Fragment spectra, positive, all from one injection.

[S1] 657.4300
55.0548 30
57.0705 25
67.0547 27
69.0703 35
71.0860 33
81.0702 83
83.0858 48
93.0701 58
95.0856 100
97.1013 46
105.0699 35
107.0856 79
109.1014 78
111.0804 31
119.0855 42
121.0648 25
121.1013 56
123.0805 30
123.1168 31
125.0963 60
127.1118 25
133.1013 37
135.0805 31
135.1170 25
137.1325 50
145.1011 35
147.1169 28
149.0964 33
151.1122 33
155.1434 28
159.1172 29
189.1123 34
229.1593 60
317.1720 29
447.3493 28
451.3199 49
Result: Low-mass fragments fit 159.1172 C12H15+, 147.1169 C11H15+, 145.1011 C11H13+, 137.1325 C10H17+, 135.1170 C10H15+, 123.1168 C9H15+, 119.0855 C9H11+, 109.1014 C8H13+, 107.0856 C8H11+, 105.0699 C8H9+, 97.1013 C7H13+, 95.0856 C7H11+, 93.0701 C7H9+, 83.0858 C6H11+, 81.0702 C6H9+, 71.0860 C5H11+, 69.0703 C5H9+, 67.0547 C5H7+, 57.0705 C4H9+, 55.0548 C4H7+. No formula scored well. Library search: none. Observed at 5.4 min.

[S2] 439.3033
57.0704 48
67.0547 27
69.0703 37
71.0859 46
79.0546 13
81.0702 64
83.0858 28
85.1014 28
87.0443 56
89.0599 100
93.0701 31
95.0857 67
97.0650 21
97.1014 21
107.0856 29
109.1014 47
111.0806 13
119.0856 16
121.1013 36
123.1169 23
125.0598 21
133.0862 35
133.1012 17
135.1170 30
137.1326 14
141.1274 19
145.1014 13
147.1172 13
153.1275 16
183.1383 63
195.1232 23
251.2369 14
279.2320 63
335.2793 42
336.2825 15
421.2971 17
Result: Low-mass fragments fit 147.1172 C11H15+, 145.1014 C11H13+, 137.1326 C10H17+, 135.1170 C10H15+, 123.1169 C9H15+, 119.0856 C9H11+, 109.1014 C8H13+, 107.0856 C8H11+, 97.1014 C7H13+, 95.0857 C7H11+, 93.0701 C7H9+, 89.0599 C4H9O2+, 87.0443 C4H7O2+, 85.1014 C6H13+, 83.0858 C6H11+, 81.0702 C6H9+, 79.0546 C6H7+, 71.0859 C5H11+, 69.0703 C5H9+, 67.0547 C5H7+, 57.0704 C4H9+. Possible markers: 89.0599 (polyethylene glycol unit). Formula candidates: C25H43O6+ 0.31. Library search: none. Observed at 5.4 min.

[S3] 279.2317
55.0184 4
55.0548 6 C4H7+
57.0704 20 C4H9+
67.0546 23 C5H7+
69.0703 15 C5H9+
71.0859 9 C5H11+
79.0545 10 C6H7+
81.0701 33 C6H9+
83.0858 13 C6H11+
85.1013 4 C6H13+
93.0700 17 C7H9+
95.0493 8 C6H7O+
95.0856 36 C7H11+
97.1013 6 C7H13+
105.0701 4 C8H9+
107.0857 17 C8H11+
109.0649 5 C7H9O+
109.1013 20 C8H13+
119.0859 5 C9H11+
121.1013 22
123.1170 9 C9H15+
131.0857 4
133.1016 5
135.0807 5 C9H11O+
135.1170 18 C10H15+
137.1329 5 C10H17+
149.0235 100
149.0964 4 C10H13O+
149.1328 6 C11H17+
150.0268 4
153.1278 6 C10H17O+
169.1225 4 C10H17O2+
233.2267 7 C17H29+ loss of CH2O2
243.2112 8 C18H27+ loss of 2 H2O
261.2209 8 C18H29O+ loss of H2O
279.2318 20 C18H31O2+ precursor
Result: Composition C18H31O2+; not identified further. Likely class: Fatty Acyls. Observed at 5.4 min.

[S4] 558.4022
55.0548 10 C4H7+
57.0704 17 C4H9+
67.0547 22 C5H7+
69.0703 15 C5H9+
71.0859 18 C5H11+
79.0546 8 C6H7+
81.0701 43 C6H9+
83.0858 21 C6H11+
85.1014 9 C6H13+
87.0442 9 C4H7O2+
89.0599 34
93.0701 18 C7H9+
95.0857 43 C7H11+
97.1013 38 C7H13+
99.0805 9 C6H11O+
107.0857 22 C8H11+
109.1013 31 C8H13+
119.0857 10 C9H11+
121.1014 15
123.1169 13 C9H15+
125.0962 54
133.0860 14
133.1011 12
135.1170 14 C10H15+
147.1173 10 C11H15+
169.1231 10 C10H17O2+
171.1016 10 C9H15O3+
183.1382 24 C11H19O2+
189.1124 46 C9H17O4+
227.1282 100 C12H19O4+
245.1385 58 C12H21O5+
261.2215 8 C18H29O+
279.2319 32 C18H31O2+
353.2696 22 C21H37O4+
447.3470 11 C28H47O4+
523.3644 47 C30H51O7+ loss of H2O + NH3
Result: Tentative composition C30H56NO8+. Observed at 5.4 min.

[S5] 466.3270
55.0548 6 C4H7+
57.0705 10 C4H9+
67.0546 8 C5H7+
69.0703 12 C5H9+
71.0859 12 C5H11+
81.0701 18 C6H9+
83.0859 14 C6H11+
84.0809 11 C5H10N+
85.1015 7 C6H13+
93.0699 13 C7H9+
95.0492 6 C6H7O+
95.0857 24 C7H11+
97.0649 6 C6H9O+
97.1013 10 C7H13+
105.0699 6 C8H9+
107.0856 12 C8H11+
109.0650 8 C7H9O+
109.1013 20 C8H13+
111.0805 5 C7H11O+
119.0857 10 C9H11+
121.1014 10
123.1169 9 C9H15+
125.0960 6
133.1013 7
135.1170 9 C10H15+
145.1019 6 C11H13+
147.1169 8 C11H15+
149.1328 5 C11H17+
153.0913 6 C9H13O2+
155.0103 9 C3H8O5P+
294.3152 100 C20H40N+
295.3183 7
312.3258 45 C20H42NO+
447.3463 5
448.3166 22 C23H47NO5P+ loss of H2O
466.3279 33 C23H49NO6P+ precursor
Result: Likely formula C23H48NO6P ([M+H]+, ion C23H49NO6P+). A better scan would help confirm this. Observed at 5.5 min.

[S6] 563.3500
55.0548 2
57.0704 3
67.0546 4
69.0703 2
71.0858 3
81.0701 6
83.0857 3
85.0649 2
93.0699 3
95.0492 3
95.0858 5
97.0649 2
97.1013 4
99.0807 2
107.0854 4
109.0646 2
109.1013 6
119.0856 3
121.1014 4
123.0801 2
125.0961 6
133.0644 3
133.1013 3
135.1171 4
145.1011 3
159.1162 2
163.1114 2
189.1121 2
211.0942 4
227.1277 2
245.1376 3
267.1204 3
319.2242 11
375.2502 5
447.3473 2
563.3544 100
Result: Low-mass fragments fit 145.1011 C11H13+, 135.1171 C10H15+, 119.0856 C9H11+, 109.1013 C8H13+, 107.0854 C8H11+, 97.1013 C7H13+, 95.0858 C7H11+, 93.0699 C7H9+, 83.0857 C6H11+, 81.0701 C6H9+, 71.0858 C5H11+, 69.0703 C5H9+, 67.0546 C5H7+, 57.0704 C4H9+, 55.0548 C4H7+. No formula scored well. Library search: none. Observed at 5.5 min.

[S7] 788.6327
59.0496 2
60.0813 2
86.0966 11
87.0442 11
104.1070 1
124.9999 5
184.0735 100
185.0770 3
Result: Low-mass fragments fit 87.0442 C4H7O2+, 86.0966 C5H12N+. No formula scored well. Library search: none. Observed at 5.5 min.

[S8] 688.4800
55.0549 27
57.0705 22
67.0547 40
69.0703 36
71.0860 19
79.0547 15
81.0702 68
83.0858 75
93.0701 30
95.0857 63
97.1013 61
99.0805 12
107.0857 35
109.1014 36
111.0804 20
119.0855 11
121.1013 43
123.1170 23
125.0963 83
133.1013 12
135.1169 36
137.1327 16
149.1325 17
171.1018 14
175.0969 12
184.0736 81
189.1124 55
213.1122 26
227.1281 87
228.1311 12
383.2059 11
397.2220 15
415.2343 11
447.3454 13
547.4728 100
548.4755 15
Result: Low-mass fragments fit 149.1325 C11H17+, 137.1327 C10H17+, 135.1169 C10H15+, 123.1170 C9H15+, 119.0855 C9H11+, 109.1014 C8H13+, 107.0857 C8H11+, 97.1013 C7H13+, 95.0857 C7H11+, 93.0701 C7H9+, 83.0858 C6H11+, 81.0702 C6H9+, 79.0547 C6H7+, 71.0860 C5H11+, 69.0703 C5H9+, 67.0547 C5H7+, 57.0705 C4H9+, 55.0549 C4H7+. Formula candidates: C40H66NO8+ 0.21. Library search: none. Observed at 5.5 min.

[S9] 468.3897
57.0704 30 C4H9+
62.0605 2
67.0547 3
69.0703 5 C5H9+
71.0859 28 C5H11+
73.0652 5 C4H9O+
81.0702 5 C6H9+
83.0857 4 C6H11+
85.1014 20 C6H13+
87.0443 3
89.0599 100
93.0699 2
95.0857 8 C7H11+
97.1014 6 C7H13+
99.1169 3
107.0704 3
107.0856 3
109.1014 5 C8H13+
111.1170 4
113.1326 2
117.0912 3
121.1013 3
123.1169 3
133.0861 50
135.1168 2
151.1119 3
177.1124 13
187.1481 3
201.1640 2
257.2478 6 C16H33O2+
283.1749 11 C12H27O7+
301.2726 3
311.2942 4
368.3525 6 C23H46NO2+
447.3473 6
451.3652 13 C24H51O7+ loss of NH3
Result: Tentatively Hexaethylene glycol monododecyl ether, CCCCCCCCCCCCOCCOCCOCCOCCOCCOCCO or a related isomer (C24H50O7, [M+NH4]+). Likely class: Organooxygen compounds. Observed at 5.5 min.
Chance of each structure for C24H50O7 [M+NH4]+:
- 56% Hexaethylene glycol monododecyl ether, CCCCCCCCCCCCOCCOCCOCCOCCOCCOCCO
- 44% not listed

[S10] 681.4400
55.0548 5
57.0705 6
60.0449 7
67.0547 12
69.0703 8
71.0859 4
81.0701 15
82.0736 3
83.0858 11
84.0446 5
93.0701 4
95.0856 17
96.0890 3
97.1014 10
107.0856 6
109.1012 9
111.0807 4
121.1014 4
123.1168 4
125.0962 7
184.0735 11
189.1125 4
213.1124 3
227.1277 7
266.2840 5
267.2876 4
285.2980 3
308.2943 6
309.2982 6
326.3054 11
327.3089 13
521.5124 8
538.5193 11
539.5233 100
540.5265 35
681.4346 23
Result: Low-mass fragments fit 109.1012 C8H13+, 107.0856 C8H11+, 97.1014 C7H13+, 95.0856 C7H11+, 84.0446 C4H6NO+, 83.0858 C6H11+, 81.0701 C6H9+, 69.0703 C5H9+, 67.0547 C5H7+, 60.0449 C2H6NO+, 57.0705 C4H9+, 55.0548 C4H7+. No formula scored well. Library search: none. Observed at 5.5 min.

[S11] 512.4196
55.0548 8 C4H7+
57.0704 42 C4H9+
59.0497 18 C3H7O+
67.0546 10 C5H7+
69.0703 18 C5H9+
71.0859 37 C5H11+
73.0652 10 C4H9O+
81.0701 26 C6H9+
83.0857 18 C6H11+
85.1014 23 C6H13+
89.0599 100 C4H9O2+
93.0700 13 C7H9+
95.0491 10 C6H7O+
95.0856 29 C7H11+
97.1013 21 C7H13+
99.0442 14 C5H7O2+
107.0856 16 C8H11+
109.1013 22 C8H13+
111.0805 7 C7H11O+
117.0911 11 C6H13O2+
119.0857 10 C9H11+
121.1016 18
123.0805 7
123.1171 9 C9H15+
125.0962 10
133.0861 56
133.1012 13
135.1166 11 C10H15+
147.1168 11 C11H15+
149.1327 8 C11H17+
163.1120 9 C11H15O+
177.1124 16 C8H17O4+
189.1276 7 C13H17O+
327.2013 7 C14H31O8+
341.3054 41
447.3467 12
Result: Tentative composition C26H58NO8+. A better scan would help confirm this. Observed at 5.5 min.
Chance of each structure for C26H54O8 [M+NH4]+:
- 25% Dodecylheptaglycol, CCCCCCCCCCCCOCCOCCOCCOCCOCCOCCOCCO
- 75% not listed

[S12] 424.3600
55.0548 2
57.0704 29 C4H9+
67.0547 3
69.0703 6 C5H9+
71.0859 27 C5H11+
73.0652 5 C4H9O+
81.0701 7 C6H9+
83.0858 5 C6H11+
85.1014 19 C6H13+
87.0441 2
89.0599 100
93.0700 3
95.0856 8 C7H11+
97.0650 3
97.1013 7 C7H13+
99.1169 3
107.0704 3
107.0855 3
109.1012 7 C8H13+
111.1170 4
119.0857 2
121.1012 5
123.1168 4
125.0599 2
133.0860 52
135.1168 3
149.1325 2
151.0968 5 C6H15O4+
159.1171 2
161.1325 2
177.1124 10
195.1225 3
239.1491 16 C10H23O6+
257.2476 4
407.3373 18 C22H47O6+ loss of NH3
408.3409 2
Result: Tentatively Laureth-5, CCCCCCCCCCCCOCCOCCOCCOCCOCCO or a related isomer (C22H46O6, [M+NH4]+). Likely class: Organooxygen compounds. Observed at 5.5 min.
Chance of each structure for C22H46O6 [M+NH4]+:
- 68% Laureth-5, CCCCCCCCCCCCOCCOCCOCCOCCOCCO
- 7% CCCCCC(C)CCCCCOCCOCCOCCOCCOCCO
- 6% CCCCCCCCC(C)CCOCCOCCOCCOCCOCCO
- 3% CCCCCCC(C)CCCCOCCOCCOCCOCCOCCO
- 16% not listed

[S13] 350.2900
55.0548 2
57.0704 38 C4H9+
67.0546 3
69.0703 5 C5H9+
71.0859 41 C5H11+
73.0287 3
79.0545 2
81.0701 8 C6H9+
83.0858 4 C6H11+
85.1014 28 C6H13+
87.0442 100 C4H7O2+
89.0599 49
93.0700 4
95.0856 9 C7H11+
97.1014 4 C7H13+
99.0440 2
99.1170 2
104.0708 3
107.0704 26 C4H11O3+
109.1014 7 C8H13+
111.0805 2
111.1171 2
119.0858 2
121.1013 3
123.1169 3
133.0861 10
133.1011 2
135.1166 3
137.0966 2
149.1328 2
151.0967 41 C6H15O4+
197.1901 2
247.2268 15 C14H31O3+
309.2244 2
323.2950 3
333.3068 4
Result: Likely formula C18H36O5 ([M+NH4]+, ion C18H40NO5+). Observed at 5.5 min.
Chance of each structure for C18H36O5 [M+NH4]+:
- 20% 4-[2-(2-decoxyethoxy)ethoxy]butanoic acid, CCCCCCCCCCOCCOCCOCCCC(=O)O
- 80% not listed

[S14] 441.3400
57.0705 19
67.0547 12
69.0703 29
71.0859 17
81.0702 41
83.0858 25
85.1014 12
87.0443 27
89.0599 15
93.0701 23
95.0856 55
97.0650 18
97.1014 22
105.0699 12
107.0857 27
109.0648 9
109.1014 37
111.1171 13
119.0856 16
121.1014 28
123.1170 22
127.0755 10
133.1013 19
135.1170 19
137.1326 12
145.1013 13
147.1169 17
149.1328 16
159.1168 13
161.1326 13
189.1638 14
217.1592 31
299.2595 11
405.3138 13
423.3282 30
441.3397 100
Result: Neutral losses: H2O to 423.3282. Formula candidates: C26H49O3S+ 0.62. Under C26H49O3S+: assigned ions: 423.3282 C26H47O2S+, 299.2595 C18H35O3+, 217.1592 C15H21O+, 189.1638 C14H21+, 161.1326 C12H17+, 159.1168 C12H15+, 149.1328 C11H17+, 147.1169 C11H15+, 145.1013 C11H13+, 137.1326 C10H17+, 135.1170 C10H15+, 127.0755 C7H11O2+, 123.1170 C9H15+, 119.0856 C9H11+, 111.1171 C8H15+, 109.1014 C8H13+, 109.0648 C7H9O+, 107.0857 C8H11+, 105.0699 C8H9+, 97.1014 C7H13+, 97.0650 C6H9O+, 95.0856 C7H11+, 93.0701 C7H9+, 87.0443 C4H7O2+, 85.1014 C6H13+, 83.0858 C6H11+, 81.0702 C6H9+, 71.0859 C5H11+, 69.0703 C5H9+, 67.0547 C5H7+, 57.0705 C4H9+. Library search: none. Observed at 5.5 min.

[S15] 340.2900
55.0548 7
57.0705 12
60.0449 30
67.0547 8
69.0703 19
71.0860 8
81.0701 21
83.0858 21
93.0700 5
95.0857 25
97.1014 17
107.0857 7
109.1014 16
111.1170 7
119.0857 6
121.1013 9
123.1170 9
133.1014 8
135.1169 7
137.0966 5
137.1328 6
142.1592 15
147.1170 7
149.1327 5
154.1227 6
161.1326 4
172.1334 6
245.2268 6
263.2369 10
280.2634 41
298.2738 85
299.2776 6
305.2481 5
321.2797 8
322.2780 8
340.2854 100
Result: Low-mass fragments fit 137.1328 C10H17+, 137.0966 C9H13O+, 135.1169 C10H15+, 123.1170 C9H15+, 119.0857 C9H11+, 111.1170 C8H15+, 109.1014 C8H13+, 107.0857 C8H11+, 97.1014 C7H13+, 95.0857 C7H11+, 93.0700 C7H9+, 83.0858 C6H11+, 81.0701 C6H9+, 71.0860 C5H11+, 69.0703 C5H9+, 67.0547 C5H7+, 60.0449 C2H6NO+, 57.0705 C4H9+, 55.0548 C4H7+. No formula scored well. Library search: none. Observed at 5.5 min.

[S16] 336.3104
55.0548 3
57.0704 32 C4H9+
67.0546 5 C5H7+
69.0703 9 C5H9+
71.0859 29 C5H11+
73.0287 3
73.0651 2
81.0701 12 C6H9+
83.0858 9 C6H11+
85.0652 2
85.1014 20 C6H13+
87.0443 2
89.0599 100
90.0633 2
93.0701 4
95.0857 14 C7H11+
97.1014 8 C7H13+
99.0807 2
99.1170 2
103.0756 2
107.0704 7 C4H11O3+
107.0856 4 C8H11+
109.1013 10 C8H13+
111.1171 4 C8H15+
119.0857 2
121.1012 6
123.1169 5 C9H15+
133.0861 28
135.1171 4
137.1326 2
147.1170 2
149.1327 2
151.0967 62 C6H15O4+
184.0735 3
301.2885 3
319.2841 16 C18H39O4+ loss of NH3
Result: [M+NH4]+ of C18H38O4; probably Triethylene Glycol Monododecyl Ether, CCCCCCCCCCCCOCCOCCOCCO or a near isomer. Likely class: Organooxygen compounds. Observed at 5.5 min.
Chance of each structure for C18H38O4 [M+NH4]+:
- 77% Triethylene Glycol Monododecyl Ether, CCCCCCCCCCCCOCCOCCOCCO
- 3% 2-[2-[2-(10-methylundecoxy)ethoxy]ethoxy]ethanol, CC(C)CCCCCCCCCOCCOCCOCCO
- 20% not listed

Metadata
Source: Homo sapiens
MS platform: Q Exactive
Study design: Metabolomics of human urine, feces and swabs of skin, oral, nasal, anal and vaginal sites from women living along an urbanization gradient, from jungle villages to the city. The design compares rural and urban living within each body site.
Sample: method: C18 positive ESI, Q Exactive; clinical group: healthy; material: vagina; extract: ethanol-water (9:1)
Study: Amerindians UrbanizationGradient
